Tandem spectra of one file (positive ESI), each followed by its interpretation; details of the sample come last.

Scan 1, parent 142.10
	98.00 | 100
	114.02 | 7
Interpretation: Tentative composition C6H12N3O+. This scan alone may not settle the call. Elutes at 14.4 min. CE 35.

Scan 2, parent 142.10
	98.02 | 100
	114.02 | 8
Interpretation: The ion is C6H12N3O+. This scan alone may not settle the call. Elutes at 14.4 min. CE 35.

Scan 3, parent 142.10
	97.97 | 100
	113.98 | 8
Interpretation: Tentative composition C6H12N3O+. This scan alone may not settle the call. Elutes at 14.5 min. CE 35.

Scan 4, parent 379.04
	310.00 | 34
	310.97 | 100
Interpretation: Reads as inorganic or metal-containing ion. This scan alone may not settle the call. Estimated probability 0.78. Elutes at 14.6 min. CE 35.

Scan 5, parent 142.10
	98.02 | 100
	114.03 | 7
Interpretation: Tentative composition C6H12N3O+. This scan alone may not settle the call. Elutes at 14.7 min. CE 35.

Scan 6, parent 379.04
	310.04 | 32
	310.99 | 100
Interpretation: Reads as inorganic or metal-containing ion. This scan alone may not settle the call. Estimated probability 0.78. Elutes at 14.8 min. CE 35.

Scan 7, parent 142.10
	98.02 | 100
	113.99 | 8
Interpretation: Tentative composition C6H12N3O+. This scan alone may not settle the call. Elutes at 14.8 min. CE 35.

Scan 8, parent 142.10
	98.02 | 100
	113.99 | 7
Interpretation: Tentative composition C6H12N3O+. This scan alone may not settle the call. Elutes at 14.8 min. CE 35.

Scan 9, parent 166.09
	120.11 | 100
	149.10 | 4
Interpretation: The ion is C9H12NO2+. Elutes at 14.8 min. CE 35.

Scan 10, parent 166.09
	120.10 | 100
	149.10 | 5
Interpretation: Tentative composition C9H12NO2+. Elutes at 14.8 min. CE 35.

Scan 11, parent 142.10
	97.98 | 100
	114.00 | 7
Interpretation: Tentative composition C6H12N3O+. This scan alone may not settle the call. Elutes at 14.8 min. CE 35.

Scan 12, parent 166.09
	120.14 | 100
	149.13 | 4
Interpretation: Tentative composition C9H12NO2+. This scan alone may not settle the call. Elutes at 14.9 min. CE 35.

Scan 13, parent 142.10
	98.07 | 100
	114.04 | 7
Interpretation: Tentative composition C6H12N3O+. This scan alone may not settle the call. Elutes at 14.9 min. CE 35.

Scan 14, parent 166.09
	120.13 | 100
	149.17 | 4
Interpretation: Tentative composition C9H12NO2+. This scan alone may not settle the call. Elutes at 14.9 min. CE 35.

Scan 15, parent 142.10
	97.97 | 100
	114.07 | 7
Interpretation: Tentative composition C6H12N3O+. This scan alone may not settle the call. Elutes at 14.9 min. CE 35.

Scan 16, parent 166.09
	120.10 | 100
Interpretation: The ion is C9H12NO2+. This scan alone may not settle the call. Elutes at 14.9 min. CE 35.

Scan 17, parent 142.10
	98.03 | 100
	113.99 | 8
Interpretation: Tentative composition C6H12N3O+. This scan alone may not settle the call. Elutes at 14.9 min. CE 35.

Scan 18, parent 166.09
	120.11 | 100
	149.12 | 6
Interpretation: Tentative composition C9H12NO2+. Elutes at 15.0 min. CE 35.

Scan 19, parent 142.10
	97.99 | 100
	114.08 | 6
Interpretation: Tentative composition C6H12N3O+. This scan alone may not settle the call. The spectrum may be mixed. Elutes at 15.0 min. CE 35.

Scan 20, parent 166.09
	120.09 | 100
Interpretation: The ion is C9H12NO2+. This scan alone may not settle the call. Elutes at 15.0 min. CE 35.

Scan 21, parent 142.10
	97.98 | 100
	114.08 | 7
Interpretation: Tentative composition C6H12N3O+. This scan alone may not settle the call. Elutes at 15.0 min. CE 35.

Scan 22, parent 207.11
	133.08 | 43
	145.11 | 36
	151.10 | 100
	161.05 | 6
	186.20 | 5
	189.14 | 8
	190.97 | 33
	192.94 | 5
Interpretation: Tentative composition C11H15N2O2+. Another ion of the same compound would help confirm this. Elutes at 15.0 min. CE 35.

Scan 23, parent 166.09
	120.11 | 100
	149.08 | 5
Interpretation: Tentative composition C9H12NO2+. This scan alone may not settle the call. Elutes at 15.0 min. CE 35.

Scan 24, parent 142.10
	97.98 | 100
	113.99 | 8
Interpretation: Tentative composition C6H12N3O+. This scan alone may not settle the call. Elutes at 15.1 min. CE 35.

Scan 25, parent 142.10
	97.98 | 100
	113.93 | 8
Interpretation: The ion is C6H12N3O+. This scan alone may not settle the call. Elutes at 15.2 min. CE 35.

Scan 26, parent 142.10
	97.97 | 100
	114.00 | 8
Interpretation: The ion is C6H12N3O+. This scan alone may not settle the call. Elutes at 15.3 min. CE 35.

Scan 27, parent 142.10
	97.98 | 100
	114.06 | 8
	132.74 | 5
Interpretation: The ion is C6H12N3O+. This scan alone may not settle the call. Elutes at 15.3 min. CE 35.

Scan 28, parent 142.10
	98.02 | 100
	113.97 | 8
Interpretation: The ion is C6H12N3O+. This scan alone may not settle the call. Elutes at 15.4 min. CE 35.

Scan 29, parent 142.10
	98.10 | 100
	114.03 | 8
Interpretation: The ion is C6H12N3O+. This scan alone may not settle the call. Elutes at 15.4 min. CE 35.

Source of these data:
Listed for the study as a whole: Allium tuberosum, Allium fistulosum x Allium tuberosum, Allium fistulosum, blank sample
Acquired on: LTQ-FT (Thermo Fisher Scientific)
Run details: cultivar: Nissatonegi; organism: Allium fistulosum; tissue: leaf
Project: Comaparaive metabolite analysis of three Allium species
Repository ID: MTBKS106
